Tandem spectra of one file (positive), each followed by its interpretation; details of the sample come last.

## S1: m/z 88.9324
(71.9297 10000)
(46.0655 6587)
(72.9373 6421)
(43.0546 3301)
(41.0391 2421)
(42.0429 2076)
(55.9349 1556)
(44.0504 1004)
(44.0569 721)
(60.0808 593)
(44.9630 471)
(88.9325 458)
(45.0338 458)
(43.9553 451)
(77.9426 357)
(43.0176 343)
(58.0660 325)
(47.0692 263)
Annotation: Likely iron adduct ion: FeHO2+.

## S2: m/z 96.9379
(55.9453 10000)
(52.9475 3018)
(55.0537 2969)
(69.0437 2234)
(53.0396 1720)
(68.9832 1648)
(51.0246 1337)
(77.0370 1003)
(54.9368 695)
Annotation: Reads as inorganic or metal-containing ion. This scan alone may not settle the call.

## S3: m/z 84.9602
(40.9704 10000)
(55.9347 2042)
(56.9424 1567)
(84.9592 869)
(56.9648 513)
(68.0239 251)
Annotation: Reads as inorganic or metal-containing ion.

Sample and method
Sample origin: Homo sapiens
Acquired on: 6545 Q-TOF LC/MS
This injection: dose: 10 uL injection
Study: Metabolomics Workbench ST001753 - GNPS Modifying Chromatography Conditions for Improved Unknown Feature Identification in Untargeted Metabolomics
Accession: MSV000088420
